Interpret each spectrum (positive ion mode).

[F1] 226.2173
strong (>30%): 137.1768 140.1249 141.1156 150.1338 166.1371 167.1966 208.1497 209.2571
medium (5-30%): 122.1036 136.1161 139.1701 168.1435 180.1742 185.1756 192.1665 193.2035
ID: Tentative composition C14H28NO+. This scan alone may not settle the call. Much of the strong signal is not assigned to this ion. tR 1755 s.

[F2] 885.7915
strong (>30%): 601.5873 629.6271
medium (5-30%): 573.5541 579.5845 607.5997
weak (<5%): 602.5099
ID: The ion is C55H106NaO6+. This scan alone may not settle the call. tR 1758 s.

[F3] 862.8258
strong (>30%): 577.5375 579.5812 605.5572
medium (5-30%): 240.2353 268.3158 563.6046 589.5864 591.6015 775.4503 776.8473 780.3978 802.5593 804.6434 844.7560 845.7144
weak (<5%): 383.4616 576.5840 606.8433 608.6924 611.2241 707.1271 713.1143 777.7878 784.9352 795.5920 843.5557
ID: Tentative composition C55H108NO5+. This scan alone may not settle the call. tR 1759 s.

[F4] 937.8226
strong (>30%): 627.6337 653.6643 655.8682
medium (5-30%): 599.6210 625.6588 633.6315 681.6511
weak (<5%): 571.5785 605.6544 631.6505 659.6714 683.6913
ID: The ion is C59H110NaO6+. This scan alone may not settle the call. tR 1745 s.

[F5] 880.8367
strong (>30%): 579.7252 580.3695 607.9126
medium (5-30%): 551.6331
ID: Tentative composition C55H110NO6+. Much of the strong signal is not assigned to this ion. tR 1747 s.

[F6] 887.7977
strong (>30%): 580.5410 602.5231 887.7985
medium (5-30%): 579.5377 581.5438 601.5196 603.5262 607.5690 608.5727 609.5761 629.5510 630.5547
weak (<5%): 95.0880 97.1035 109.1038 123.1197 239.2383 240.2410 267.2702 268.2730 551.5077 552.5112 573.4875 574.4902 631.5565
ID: The ion is C55H106NaO6+. The selected precursor is its M+2 isotope peak. tR 1751 s.

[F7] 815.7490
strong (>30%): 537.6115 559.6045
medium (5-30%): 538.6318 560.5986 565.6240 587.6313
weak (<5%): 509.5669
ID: Tentative composition C51H100NaO5+. This ion alone may not settle the call. tR 1742 s.

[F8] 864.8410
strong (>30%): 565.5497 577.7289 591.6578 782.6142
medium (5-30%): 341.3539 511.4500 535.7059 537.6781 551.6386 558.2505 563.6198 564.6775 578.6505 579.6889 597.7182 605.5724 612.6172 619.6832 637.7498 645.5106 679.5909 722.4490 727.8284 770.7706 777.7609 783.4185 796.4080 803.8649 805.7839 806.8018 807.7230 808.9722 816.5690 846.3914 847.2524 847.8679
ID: Tentative composition C55H110NO5+. tR 1764 s.

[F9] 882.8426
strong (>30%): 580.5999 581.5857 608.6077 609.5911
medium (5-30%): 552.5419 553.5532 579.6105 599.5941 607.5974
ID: Tentative composition C55H110NO6+. The selected precursor is its M+2 isotope peak. tR 1750 s.

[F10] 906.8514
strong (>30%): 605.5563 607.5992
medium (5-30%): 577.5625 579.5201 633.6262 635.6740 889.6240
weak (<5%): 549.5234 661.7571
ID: The ion is C57H112NO6+. This scan alone may not settle the call. tR 1754 s.

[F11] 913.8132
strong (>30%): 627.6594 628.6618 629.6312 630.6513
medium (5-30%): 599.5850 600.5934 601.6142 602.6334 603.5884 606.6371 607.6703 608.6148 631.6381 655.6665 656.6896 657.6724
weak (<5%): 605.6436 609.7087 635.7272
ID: Tentative composition C57H108NaO6+. The selected precursor is its M+2 isotope peak. tR 1751 s.

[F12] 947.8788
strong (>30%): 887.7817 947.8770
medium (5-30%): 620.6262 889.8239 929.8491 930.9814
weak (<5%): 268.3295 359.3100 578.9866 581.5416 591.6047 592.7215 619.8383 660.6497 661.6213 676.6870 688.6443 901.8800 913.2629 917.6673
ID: Tentative composition C59H115N2O6+. This ion alone may not settle the call. tR 1748 s.

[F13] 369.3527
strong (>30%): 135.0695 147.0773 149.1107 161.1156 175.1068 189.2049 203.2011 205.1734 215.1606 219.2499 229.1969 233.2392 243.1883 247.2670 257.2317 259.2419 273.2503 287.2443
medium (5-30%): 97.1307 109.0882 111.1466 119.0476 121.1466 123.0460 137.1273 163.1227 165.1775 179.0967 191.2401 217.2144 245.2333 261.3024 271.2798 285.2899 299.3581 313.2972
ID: The ion is C27H45+. This scan alone may not settle the call. Much of the strong signal is not assigned to this ion. tR 1752 s.

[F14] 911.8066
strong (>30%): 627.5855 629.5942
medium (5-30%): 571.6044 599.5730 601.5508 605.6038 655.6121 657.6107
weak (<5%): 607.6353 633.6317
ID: The ion is C57H108NaO6+. This scan alone may not settle the call. tR 1755 s.

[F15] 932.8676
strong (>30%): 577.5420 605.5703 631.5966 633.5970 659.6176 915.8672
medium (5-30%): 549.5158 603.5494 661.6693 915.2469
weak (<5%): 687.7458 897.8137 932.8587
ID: Tentative composition C59H114NO6+. tR 1744 s.

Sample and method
Source: Homo sapiens
MS platform: LTQ Orbitrap Velos
Sample: strain: HEK293T; time: 48 h; treatment: viral protein S plasmid; material: cells
Title: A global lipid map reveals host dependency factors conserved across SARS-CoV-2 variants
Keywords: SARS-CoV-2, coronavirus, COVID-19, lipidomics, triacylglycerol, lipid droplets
